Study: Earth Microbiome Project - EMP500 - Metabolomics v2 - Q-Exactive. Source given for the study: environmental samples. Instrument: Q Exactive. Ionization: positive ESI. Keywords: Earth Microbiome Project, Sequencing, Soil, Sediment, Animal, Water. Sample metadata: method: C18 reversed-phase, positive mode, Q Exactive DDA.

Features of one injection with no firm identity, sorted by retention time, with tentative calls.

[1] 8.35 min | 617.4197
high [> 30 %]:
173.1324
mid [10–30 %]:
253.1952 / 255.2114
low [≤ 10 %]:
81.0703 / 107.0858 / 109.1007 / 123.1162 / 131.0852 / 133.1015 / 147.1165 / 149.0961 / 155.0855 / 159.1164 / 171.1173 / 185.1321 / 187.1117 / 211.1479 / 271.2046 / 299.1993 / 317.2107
Ion formula probably C40H57O5+.
Peak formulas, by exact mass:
317.2107: C20H29O3+
255.2114: C19H27+
253.1952: C19H25+
211.1479: C16H19+
185.1321: C14H17+
173.1324: C13H17+

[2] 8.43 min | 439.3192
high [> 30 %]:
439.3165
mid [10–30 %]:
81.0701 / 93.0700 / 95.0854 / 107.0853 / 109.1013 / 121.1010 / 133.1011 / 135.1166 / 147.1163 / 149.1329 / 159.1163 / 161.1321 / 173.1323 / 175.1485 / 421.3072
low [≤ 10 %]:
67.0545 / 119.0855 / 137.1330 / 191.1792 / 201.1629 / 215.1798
Ion formula probably C27H44NaO3+.
Peak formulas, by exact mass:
439.3165: C27H44NaO3+ precursor
421.3072: C27H42NaO2+ loss of H2O
215.1798: C16H23+
201.1629: C15H21+
191.1792: C14H23+
175.1485: C13H19+
173.1323: C13H17+
161.1321: C12H17+
149.1329: C11H17+
137.1330: C10H17+
135.1166: C10H15+
119.0855: C9H11+
109.1013: C8H13+
107.0853: C8H11+
95.0854: C7H11+
93.0700: C7H9+
81.0701: C6H9+
67.0545: C5H7+

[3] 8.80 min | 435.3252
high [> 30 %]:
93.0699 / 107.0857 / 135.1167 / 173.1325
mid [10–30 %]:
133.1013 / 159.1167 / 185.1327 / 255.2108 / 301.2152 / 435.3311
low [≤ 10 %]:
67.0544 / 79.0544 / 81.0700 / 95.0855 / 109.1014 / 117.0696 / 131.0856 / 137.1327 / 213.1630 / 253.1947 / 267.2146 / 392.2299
Likely formula C30H42O2 ([M+H]+, ion C30H43O2+). Likely class: Prenol lipids.
Peak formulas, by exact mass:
301.2152: C20H29O2+
255.2108: C19H27+
253.1947: C19H25+
185.1327: C14H17+
173.1325: C13H17+
135.1167: C10H15+
109.1014: C8H13+
107.0857: C8H11+
95.0855: C7H11+
93.0699: C7H9+
81.0700: C6H9+
Chance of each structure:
0.15 CC(C)c1ccc2c(c1)CCC1C(C)(C(=O)OCC3=CCC4CC3C4(C)C)CCCC21C as [M+H]+ (in silico)
0.05 C=C1CC23CCC4C(C)(C(=O)OC5C=C(C)C(O)CC5C(C)C)CCCC4(C)C2=CCC1C3 as [M+H-H2O]+
0.80 something else

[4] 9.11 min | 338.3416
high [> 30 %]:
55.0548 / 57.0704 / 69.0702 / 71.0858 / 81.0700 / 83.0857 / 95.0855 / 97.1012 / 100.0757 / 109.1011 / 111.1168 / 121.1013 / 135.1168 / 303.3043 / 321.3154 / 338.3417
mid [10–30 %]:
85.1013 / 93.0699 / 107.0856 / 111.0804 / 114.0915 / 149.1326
Likely formula C22H43NO ([M+H]+, ion C22H44NO+). Likely class: Fatty Acyls.
Peak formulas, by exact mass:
338.3417: C22H44NO+ precursor
321.3154: C22H41O+ loss of NH3
303.3043: C22H39+ loss of H2O + NH3
149.1326: C11H17+
135.1168: C10H15+
114.0915: C6H12NO+
111.1168: C8H15+
111.0804: C7H11O+
109.1011: C8H13+
107.0856: C8H11+
100.0757: C5H10NO+
97.1012: C7H13+
95.0855: C7H11+
93.0699: C7H9+
85.1013: C6H13+
83.0857: C6H11+
81.0700: C6H9+
71.0858: C5H11+
69.0702: C5H9+
57.0704: C4H9+
55.0548: C4H7+

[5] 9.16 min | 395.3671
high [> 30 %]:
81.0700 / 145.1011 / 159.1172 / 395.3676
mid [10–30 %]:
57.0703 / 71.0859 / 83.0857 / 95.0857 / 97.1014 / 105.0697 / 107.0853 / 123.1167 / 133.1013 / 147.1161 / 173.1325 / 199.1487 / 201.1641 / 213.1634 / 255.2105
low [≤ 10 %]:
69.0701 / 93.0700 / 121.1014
Likely formula C29H50O2 ([M+H-2H2O]+, ion C29H47+). Likely class: Steroids and steroid derivatives.
Peak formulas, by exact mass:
395.3676: C29H47+ precursor
255.2105: C19H27+
213.1634: C16H21+
201.1641: C15H21+
199.1487: C15H19+
173.1325: C13H17+
123.1167: C9H15+
107.0853: C8H11+
105.0697: C8H9+
97.1014: C7H13+
95.0857: C7H11+
93.0700: C7H9+
83.0857: C6H11+
81.0700: C6H9+
71.0859: C5H11+
69.0701: C5H9+
57.0703: C4H9+

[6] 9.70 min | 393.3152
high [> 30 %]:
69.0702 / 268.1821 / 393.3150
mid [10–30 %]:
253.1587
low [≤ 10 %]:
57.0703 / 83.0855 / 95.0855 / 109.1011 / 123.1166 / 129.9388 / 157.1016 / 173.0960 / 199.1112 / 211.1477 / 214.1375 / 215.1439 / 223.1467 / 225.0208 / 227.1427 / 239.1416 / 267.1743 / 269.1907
Likely formula C28H40O ([M+H]+, ion C28H41O+). Likely class: Steroids and steroid derivatives.
Peak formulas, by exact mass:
393.3150: C28H41O+ precursor
269.1907: C19H25O+
268.1821: C19H24O+•
267.1743: C19H23O+
253.1587: C18H21O+
211.1477: C16H19+
199.1112: C14H15O+
109.1011: C8H13+
95.0855: C7H11+
83.0855: C6H11+
69.0702: C5H9+
57.0703: C4H9+
Chance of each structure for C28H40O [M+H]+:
0.10 CC(C)C(C)C=CC(C)C1CC=C2C3=C(CCC21C)C1(C)CCC(=O)C=C1CC3 (in silico)
0.90 something else

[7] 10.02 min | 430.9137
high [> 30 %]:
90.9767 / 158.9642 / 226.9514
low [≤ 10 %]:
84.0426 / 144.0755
Reads as salt cluster ion (C6H6O12Na7+).

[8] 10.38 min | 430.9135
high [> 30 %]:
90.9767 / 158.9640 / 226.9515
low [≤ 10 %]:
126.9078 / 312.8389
Reads as salt cluster ion (C6H6O12Na7+).

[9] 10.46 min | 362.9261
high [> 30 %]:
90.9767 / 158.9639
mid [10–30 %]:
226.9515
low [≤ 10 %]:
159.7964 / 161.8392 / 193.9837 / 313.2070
Reads as salt cluster ion (C5H5O10Na6+).

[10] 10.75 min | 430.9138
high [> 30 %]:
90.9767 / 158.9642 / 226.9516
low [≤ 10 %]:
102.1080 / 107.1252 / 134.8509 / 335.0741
Reads as salt cluster ion (C6H6O12Na7+).

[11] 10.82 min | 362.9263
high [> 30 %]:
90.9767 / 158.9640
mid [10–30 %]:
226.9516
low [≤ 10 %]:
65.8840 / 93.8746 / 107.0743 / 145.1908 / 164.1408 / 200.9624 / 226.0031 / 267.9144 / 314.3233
Reads as salt cluster ion (C5H5O10Na6+).

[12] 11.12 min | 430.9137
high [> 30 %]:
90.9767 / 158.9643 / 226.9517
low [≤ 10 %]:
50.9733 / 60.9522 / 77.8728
Reads as salt cluster ion (C6H6O12Na7+).

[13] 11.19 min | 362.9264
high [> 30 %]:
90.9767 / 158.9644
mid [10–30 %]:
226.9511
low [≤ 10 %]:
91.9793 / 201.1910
Reads as salt cluster ion (C5H5O10Na6+).

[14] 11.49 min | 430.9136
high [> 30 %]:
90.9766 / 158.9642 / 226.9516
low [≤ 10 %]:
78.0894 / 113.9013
Reads as salt cluster ion (C6H6O12Na7+).

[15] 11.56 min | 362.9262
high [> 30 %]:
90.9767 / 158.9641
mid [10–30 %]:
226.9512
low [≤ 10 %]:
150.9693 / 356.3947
Reads as salt cluster ion (C5H5O10Na6+).

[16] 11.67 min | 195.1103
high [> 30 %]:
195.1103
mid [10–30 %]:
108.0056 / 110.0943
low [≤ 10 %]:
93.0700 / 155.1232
Likely formula C8H16N2O2 ([M+Na]+, ion C8H16N2NaO2+). Likely class: Carboxylic acids and derivatives.
Peak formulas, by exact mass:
195.1103: C8H16N2NaO2+ precursor
110.0943: C5H13NNa+ loss of C3H3NO2
108.0056: C3H3NNaO2+ loss of C5H13N
93.0700: C7H9+

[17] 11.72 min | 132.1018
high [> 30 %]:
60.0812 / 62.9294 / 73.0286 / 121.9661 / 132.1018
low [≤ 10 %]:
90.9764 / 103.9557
Likely formula C6H14NO2 ([M]+, ion C6H14NO2+).

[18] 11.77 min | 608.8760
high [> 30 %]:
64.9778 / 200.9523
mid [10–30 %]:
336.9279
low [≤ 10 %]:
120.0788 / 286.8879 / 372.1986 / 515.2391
Likely inorganic or metal-containing ion.

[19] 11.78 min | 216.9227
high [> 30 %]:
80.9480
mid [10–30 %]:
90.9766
Reads as salt cluster ion (C2O2ClF3Na3+). A better scan would help confirm this.

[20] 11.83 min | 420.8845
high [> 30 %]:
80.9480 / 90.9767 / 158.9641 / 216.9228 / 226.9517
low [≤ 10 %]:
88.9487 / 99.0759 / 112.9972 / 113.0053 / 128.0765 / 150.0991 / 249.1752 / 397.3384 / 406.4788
Likely inorganic or metal-containing ion.

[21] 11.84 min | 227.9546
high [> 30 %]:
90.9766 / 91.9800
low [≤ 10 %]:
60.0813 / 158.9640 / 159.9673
Likely inorganic or metal-containing ion.

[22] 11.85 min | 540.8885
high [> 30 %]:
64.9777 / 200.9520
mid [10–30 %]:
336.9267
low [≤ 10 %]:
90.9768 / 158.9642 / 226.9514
Likely inorganic or metal-containing ion.
